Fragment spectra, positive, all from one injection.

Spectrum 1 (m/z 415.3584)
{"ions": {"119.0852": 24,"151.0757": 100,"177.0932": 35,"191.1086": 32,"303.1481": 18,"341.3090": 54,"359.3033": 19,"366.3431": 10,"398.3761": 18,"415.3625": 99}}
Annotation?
By mass alone: 151.0757 C9H11O2+, 119.0852 C9H11+. It comes off at 305 s.

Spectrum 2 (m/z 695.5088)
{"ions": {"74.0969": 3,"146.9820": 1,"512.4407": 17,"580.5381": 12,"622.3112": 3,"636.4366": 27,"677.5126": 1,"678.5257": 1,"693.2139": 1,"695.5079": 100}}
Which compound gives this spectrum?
Ion C37H73N2NaO6P+, likely [M+Na]+ of C37H73N2O6P; structure open. It comes off at 280 s.

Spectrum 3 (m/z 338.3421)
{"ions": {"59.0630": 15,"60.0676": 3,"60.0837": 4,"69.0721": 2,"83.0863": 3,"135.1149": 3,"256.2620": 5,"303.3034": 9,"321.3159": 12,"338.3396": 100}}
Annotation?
Composition C22H44NO+; not identified further. It comes off at 307 s.

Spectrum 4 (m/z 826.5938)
{"ions": {"184.0729": [15, "C5H15NO4P+"],"808.5854": [94, "C46H83NO8P+ loss of H2O"],"826.5947": [100, "C46H85NO9P+ (precursor)"]}}
Best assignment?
Probably PC 38:4;O, C46H84NO9P, as [M+H]+. It comes off at 325 s.

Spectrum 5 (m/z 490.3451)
{"ions": {"100.1129": 10,"249.0745": 6,"305.1235": 6,"305.1331": 13,"361.1915": [74, "C21H30O3P+"],"417.2429": 15,"417.2622": 33,"455.3904": 3,"473.3159": [100, "C29H46O3P+ loss of NH3"],"490.3440": [28, "C29H49NO3P+ (precursor)"]}}
Which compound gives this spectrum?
Best ion formula, uncertain: C29H49NO3P+. It comes off at 282 s.
Structure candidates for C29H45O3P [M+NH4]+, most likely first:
bis(2,4-ditert-butylphenyl) methyl phosphite, COP(Oc1ccc(C(C)(C)C)cc1C(C)(C)C)Oc1ccc(C(C)(C)C)cc1C(C)(C)C: 30%
CC(C)(C)c1ccc(OP(C)(=O)Oc2ccc(C(C)(C)C)cc2C(C)(C)C)c(C(C)(C)C)c1: 11%
not listed: 59%

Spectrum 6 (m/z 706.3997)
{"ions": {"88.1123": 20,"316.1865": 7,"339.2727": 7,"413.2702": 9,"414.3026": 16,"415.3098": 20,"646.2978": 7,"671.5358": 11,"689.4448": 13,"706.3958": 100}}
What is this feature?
By mass alone: 88.1123 C5H14N+. It comes off at 261 s.

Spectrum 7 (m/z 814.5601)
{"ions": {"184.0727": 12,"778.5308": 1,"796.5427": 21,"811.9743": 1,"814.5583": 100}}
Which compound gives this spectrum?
Best ion formula, uncertain: C44H81NO10P+. This scan alone may not settle the call. It comes off at 235 s.

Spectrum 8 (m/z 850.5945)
{"ions": {"184.0727": [15, "C5H15NO4P+"],"667.5286": 2,"675.5483": [3, "C42H76O4P+"],"676.5467": 12,"791.5040": 1,"791.5330": 3,"832.5848": [57, "C48H83NO8P+ loss of H2O"],"850.5972": [100, "C48H85NO9P+ (precursor)"]}}
Identity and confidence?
Probably PC 40:6;O, C48H84NO9P, as [M+H]+. This scan alone may not settle the call. It comes off at 316 s.

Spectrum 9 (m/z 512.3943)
{"ions": {"327.2034": [14, "C17H29NO5+•"],"363.3284": 16,"379.3590": 42,"407.3458": 10,"421.3669": [70, "C27H49O3+ loss of C2H5NO3"],"449.3652": 23,"467.3715": [38, "C28H51O5+ loss of CH3NO"],"477.3553": [38, "C29H49O5+ loss of H2O + NH3"],"495.3661": [54, "C29H51O6+ loss of NH3"],"512.3973": [100, "C29H54NO6+ (precursor)"]}}
Annotation?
Ion C29H54NO6+, likely [M+NH4]+ of C29H50O6; structure open. It comes off at 234 s.

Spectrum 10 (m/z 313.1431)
{"ions": {"65.0415": 5,"91.0549": [79, "C7H7+"],"149.0226": [100, "C8H5O3+"],"205.0860": [46, "C12H13O3+"],"295.2344": 4,"296.2149": 9,"313.1421": [47, "C19H21O4+ (precursor)"]}}
Annotation?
Likely Benzyl butyl phthalate, CCCCOC(=O)c1ccccc1C(=O)OCc1ccccc1 or a close isomer (C19H20O4, [M+H]+). Class: Benzene and substituted derivatives. It comes off at 305 s.
Structure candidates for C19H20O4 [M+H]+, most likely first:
Benzyl butyl phthalate, CCCCOC(=O)c1ccccc1C(=O)OCc1ccccc1: 45%
not listed: 55%

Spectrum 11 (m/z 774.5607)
{"ions": {"184.0734": [16, "C5H15NO4P+"],"756.5536": [100, "C42H79NO8P+ loss of H2O"],"774.5602": [58, "C42H81NO9P+ (precursor)"]}}
Best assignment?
A weak lead: PC 34:2;O, C42H80NO9P, [M+H]+. This scan alone may not settle the call. It comes off at 253 s.

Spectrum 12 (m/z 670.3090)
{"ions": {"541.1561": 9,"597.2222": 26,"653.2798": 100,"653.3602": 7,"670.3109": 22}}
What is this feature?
Ranked ion formulas (unconfirmed): C36H45N3NaO8+, score 0.43; C36H43F3N3O6+, score 0.11. It comes off at 227 s.

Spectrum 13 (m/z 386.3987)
{"ions": {"60.0451": [4, "C2H6NO+"],"319.2528": 3,"338.3804": 13,"350.3679": 7,"350.3904": 4,"357.2396": 6,"368.3882": [55, "C24H50NO+ loss of H2O"],"369.3309": 7,"369.3442": 10,"386.4002": [100, "C24H52NO2+ (precursor)"]}}
Identity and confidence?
Best ion formula, uncertain: C24H52NO2+. This ion alone may not settle the call. It comes off at 312 s.

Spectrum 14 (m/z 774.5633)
{"ions": {"184.0729": [23, "C5H15NO4P+"],"756.5545": [100, "C42H79NO8P+ loss of H2O"],"774.5620": [92, "C42H81NO9P+ (precursor)"]}}
Best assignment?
A weak lead: PS O-36:2, C42H80NO9P, [M+H]+. It comes off at 281 s.

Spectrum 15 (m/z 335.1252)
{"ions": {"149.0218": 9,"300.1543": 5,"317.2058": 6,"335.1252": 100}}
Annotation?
Composition C19H20NaO4+; not identified further. This ion alone may not settle the call. It comes off at 312 s.

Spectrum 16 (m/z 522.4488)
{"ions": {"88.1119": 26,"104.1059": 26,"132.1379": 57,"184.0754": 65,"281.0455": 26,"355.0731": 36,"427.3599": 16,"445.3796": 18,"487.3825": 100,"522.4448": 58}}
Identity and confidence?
By mass alone: 132.1379 C7H18NO+, 88.1119 C5H14N+. It comes off at 275 s.

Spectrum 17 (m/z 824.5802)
{"ions": {"184.0729": [20, "C5H15NO4P+"],"806.5662": [100, "C46H81NO8P+ loss of H2O"],"824.5775": [92, "C46H83NO9P+ (precursor)"]}}
Annotation?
Best ion formula, uncertain: C46H83NO9P+. This ion alone may not settle the call. It comes off at 286 s.

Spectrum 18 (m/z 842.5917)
{"ions": {"184.0730": [12, "C5H15NO4P+"],"806.5765": 1,"824.5781": [20, "C46H83NO9P+ loss of H2O"],"839.9064": 1,"842.5892": [100, "C46H85NO10P+ (precursor)"]}}
Best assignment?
Best ion formula, uncertain: C46H85NO10P+. This scan alone may not settle the call. It comes off at 281 s.

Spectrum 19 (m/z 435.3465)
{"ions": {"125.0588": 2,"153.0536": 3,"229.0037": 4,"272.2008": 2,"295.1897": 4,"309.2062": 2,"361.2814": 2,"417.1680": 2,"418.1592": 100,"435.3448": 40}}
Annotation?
Best ion formula, uncertain: C27H47O4+. This scan alone may not settle the call. Some main peaks are unassigned, so the spectrum may be mixed. It comes off at 275 s.

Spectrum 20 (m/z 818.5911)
{"ions": {"184.0732": [11, "C5H15NO4P+"],"678.4659": 1,"718.4999": 1,"759.4511": 1,"800.5786": [18, "C44H83NO9P+ loss of H2O"],"818.5900": [100, "C44H85NO10P+ (precursor)"]}}
Which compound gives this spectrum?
Ion C44H85NO10P+, likely [M+H]+ of C44H84NO10P; structure open. Class: Glycerophospholipids. It comes off at 269 s.

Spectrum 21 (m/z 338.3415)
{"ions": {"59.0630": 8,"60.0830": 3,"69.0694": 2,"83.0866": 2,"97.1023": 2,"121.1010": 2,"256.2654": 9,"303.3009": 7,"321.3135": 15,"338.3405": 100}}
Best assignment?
Composition C22H44NO+; not identified further. It comes off at 241 s.

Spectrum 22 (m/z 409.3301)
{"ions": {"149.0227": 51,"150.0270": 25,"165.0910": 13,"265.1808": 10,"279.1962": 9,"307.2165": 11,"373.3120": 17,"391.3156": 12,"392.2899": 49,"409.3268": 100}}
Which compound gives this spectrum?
No confident match or formula. It comes off at 299 s.

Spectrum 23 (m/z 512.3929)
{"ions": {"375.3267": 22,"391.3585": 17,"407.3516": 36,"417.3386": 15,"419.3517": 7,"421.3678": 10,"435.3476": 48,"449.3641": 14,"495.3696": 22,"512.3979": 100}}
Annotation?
Ranked ion formulas (unconfirmed): C29H54NO6+, score 0.81. The first would be C29H50O6 as [M+NH4]+. If C29H54NO6+: fragment formulas: 495.3696 C29H51O6+, 449.3641 C28H49O4+, 435.3476 C27H47O4+, 421.3678 C27H49O3+, 419.3517 C27H47O3+, 407.3516 C26H47O3+, 391.3585 C26H47O2+, 375.3267 C25H43O2+. It comes off at 295 s.

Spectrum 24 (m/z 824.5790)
{"ions": {"184.0728": [5, "C5H15NO4P+"],"641.5121": 10,"765.4968": 12,"806.5696": [20, "C46H81NO8P+ loss of H2O"],"821.9421": 1,"824.5786": [100, "C46H83NO9P+ (precursor)"]}}
Identity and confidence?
A weak lead: PC 38:5;O, C46H82NO9P, [M+H]+. It comes off at 316 s.

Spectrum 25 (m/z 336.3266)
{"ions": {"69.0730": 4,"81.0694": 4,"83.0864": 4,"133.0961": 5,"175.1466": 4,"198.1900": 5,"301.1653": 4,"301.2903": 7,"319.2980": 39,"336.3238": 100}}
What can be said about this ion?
Precursor loses H2O + NH3 to 301.2903. Ranked ion formulas (unconfirmed): C22H42NO+, score 0.77. The first would be C22H41NO as [M+H]+. If C22H42NO+: peaks explained: 319.2980 C22H39O+, 301.2903 C22H37+, 83.0864 C6H11+, 81.0694 C6H9+. It comes off at 236 s.

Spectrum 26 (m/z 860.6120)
{"ions": {"184.0713": 2,"262.2541": [11, "C18H32N+"],"264.2677": 2,"500.4820": [6, "C34H62NO+"],"518.4929": [46, "C34H64NO2+"],"536.5035": [8, "C34H66NO3+"],"784.5856": 13,"802.5931": 12,"842.6006": [51, "C46H84NO12+ loss of H2O"],"860.6088": [100, "C46H86NO13+ (precursor)"]}}
Best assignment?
A weak lead: Hex2Cer 34:2;O2, C46H85NO13, [M+H]+. It comes off at 324 s.

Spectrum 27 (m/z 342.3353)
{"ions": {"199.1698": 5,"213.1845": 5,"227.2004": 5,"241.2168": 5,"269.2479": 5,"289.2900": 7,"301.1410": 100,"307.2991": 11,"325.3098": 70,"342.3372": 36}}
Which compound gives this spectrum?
Best ion formula, uncertain: C21H44NO2+. It comes off at 246 s.

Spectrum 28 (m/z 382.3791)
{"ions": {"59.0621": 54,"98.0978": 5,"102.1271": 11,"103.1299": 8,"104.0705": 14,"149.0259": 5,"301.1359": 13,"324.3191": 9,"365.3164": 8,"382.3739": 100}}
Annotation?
By mass alone: 104.0705 C4H10NO2+, 102.1271 C6H16N+. It comes off at 270 s.

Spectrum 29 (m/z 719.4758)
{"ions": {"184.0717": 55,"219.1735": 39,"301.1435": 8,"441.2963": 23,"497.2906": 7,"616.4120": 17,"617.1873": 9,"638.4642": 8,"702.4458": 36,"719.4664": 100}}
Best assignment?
Ranked ion formulas (unconfirmed): C42H63N4O6+, score 0.09. It comes off at 314 s.

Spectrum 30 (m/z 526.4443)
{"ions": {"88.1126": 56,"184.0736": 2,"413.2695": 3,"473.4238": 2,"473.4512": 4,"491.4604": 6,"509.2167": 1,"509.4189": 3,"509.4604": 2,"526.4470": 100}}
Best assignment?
By mass alone: 88.1126 C5H14N+. Ranked ion formulas (unconfirmed): C31H60NO5+, score 0.56. It comes off at 242 s.

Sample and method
Study design: Aedes albopictus were reared under short-day (diapause-inducing) or long-day (diapause-averting) photoperiod. Eggs were snap-frozen 11 days after oviposition. The study compares metabolomic and lipidomic profiles of diapausing and non-diapausing eggs.
Run details: method: QTOF positive mode; run type: standard; material: pooled human plasma standard
Title: Metabolomics Workbench ST000722 - GNPS - Metabolomics of Diapause in Aedes albopictus
MassIVE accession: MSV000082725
